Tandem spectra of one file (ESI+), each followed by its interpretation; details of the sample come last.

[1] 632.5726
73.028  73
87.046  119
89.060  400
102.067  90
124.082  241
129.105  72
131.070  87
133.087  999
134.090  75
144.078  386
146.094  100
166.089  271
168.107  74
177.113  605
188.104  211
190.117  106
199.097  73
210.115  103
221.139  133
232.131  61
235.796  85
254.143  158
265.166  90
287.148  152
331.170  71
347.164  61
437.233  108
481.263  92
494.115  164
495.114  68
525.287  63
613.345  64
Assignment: Low-mass fragments fit 89.060 C4H9O2+, 73.028 C3H5O2+. Eluted at 4.9 min.

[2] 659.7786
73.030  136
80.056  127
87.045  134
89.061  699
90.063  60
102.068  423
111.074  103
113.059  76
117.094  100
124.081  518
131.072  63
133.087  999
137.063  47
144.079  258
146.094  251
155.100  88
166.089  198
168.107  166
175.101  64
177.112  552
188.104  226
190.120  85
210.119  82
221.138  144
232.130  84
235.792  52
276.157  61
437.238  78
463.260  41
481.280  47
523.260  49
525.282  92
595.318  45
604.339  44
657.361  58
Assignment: Low-mass fragments fit 89.061 C4H9O2+, 87.045 C4H7O2+, 73.030 C3H5O2+. Eluted at 5.0 min.

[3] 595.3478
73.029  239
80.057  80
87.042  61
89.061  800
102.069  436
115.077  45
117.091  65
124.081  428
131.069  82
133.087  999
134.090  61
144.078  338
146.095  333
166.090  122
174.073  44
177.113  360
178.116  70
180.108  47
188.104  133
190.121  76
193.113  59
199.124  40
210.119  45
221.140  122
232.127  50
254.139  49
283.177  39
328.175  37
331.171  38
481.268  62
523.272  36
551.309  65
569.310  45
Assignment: Low-mass fragments fit 89.061 C4H9O2+, 73.029 C3H5O2+. Eluted at 5.0 min.

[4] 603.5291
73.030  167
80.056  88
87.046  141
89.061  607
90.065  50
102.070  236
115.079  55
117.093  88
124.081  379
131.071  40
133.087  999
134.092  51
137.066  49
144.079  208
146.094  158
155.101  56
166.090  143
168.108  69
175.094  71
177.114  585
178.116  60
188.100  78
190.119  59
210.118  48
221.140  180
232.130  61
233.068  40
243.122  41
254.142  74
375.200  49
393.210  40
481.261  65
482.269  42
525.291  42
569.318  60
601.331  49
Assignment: Low-mass fragments fit 117.093 C6H13O2+, 89.061 C4H9O2+, 87.046 C4H7O2+, 73.030 C3H5O2+. Eluted at 5.0 min.

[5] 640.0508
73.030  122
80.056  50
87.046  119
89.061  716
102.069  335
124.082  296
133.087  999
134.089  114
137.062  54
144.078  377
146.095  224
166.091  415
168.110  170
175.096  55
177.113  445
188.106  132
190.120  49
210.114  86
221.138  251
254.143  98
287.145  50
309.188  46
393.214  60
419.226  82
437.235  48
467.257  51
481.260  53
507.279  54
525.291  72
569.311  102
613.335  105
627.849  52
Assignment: Low-mass fragments fit 137.062 C8H9O2+, 89.061 C4H9O2+, 87.046 C4H7O2+, 73.030 C3H5O2+. Eluted at 5.1 min.

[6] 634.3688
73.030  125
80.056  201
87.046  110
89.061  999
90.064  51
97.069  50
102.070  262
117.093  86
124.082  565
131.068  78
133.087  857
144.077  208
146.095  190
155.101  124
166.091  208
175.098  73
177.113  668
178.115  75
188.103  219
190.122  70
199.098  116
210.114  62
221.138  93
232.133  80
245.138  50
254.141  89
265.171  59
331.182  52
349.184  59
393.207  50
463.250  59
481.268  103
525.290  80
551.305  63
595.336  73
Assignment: Low-mass fragments fit 144.077 C5H10N3O2+, 133.087 C6H13O3+, 117.093 C6H13O2+, 89.061 C4H9O2+, 73.030 C3H5O2+. Eluted at 5.1 min.

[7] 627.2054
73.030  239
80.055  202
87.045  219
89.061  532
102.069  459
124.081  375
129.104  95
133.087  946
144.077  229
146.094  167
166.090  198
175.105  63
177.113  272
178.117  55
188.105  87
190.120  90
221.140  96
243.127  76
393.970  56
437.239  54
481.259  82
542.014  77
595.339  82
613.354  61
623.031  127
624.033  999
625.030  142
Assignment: Low-mass fragments fit 144.077 C5H10N3O2+, 133.087 C6H13O3+, 129.104 C6H13N2O+, 89.061 C4H9O2+, 87.045 C4H7O2+, 73.030 C3H5O2+. Eluted at 5.1 min.

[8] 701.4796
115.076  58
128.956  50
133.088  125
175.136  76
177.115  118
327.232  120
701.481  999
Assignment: Best ion formula, uncertain: C36H70NaO11+. This ion alone may not settle the call. Eluted at 8.3 min.

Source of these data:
Source: Homo sapiens
MS platform: maXis
Preparation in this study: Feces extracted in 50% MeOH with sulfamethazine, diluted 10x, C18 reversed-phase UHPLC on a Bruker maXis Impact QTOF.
This injection: material: feces; extract: 50% methanol; method: C18 RP-UHPLC, Bruker maXis Impact; clinical group: HIV infection with opioid and methamphetamine addiction; treatment: with buffer
Project: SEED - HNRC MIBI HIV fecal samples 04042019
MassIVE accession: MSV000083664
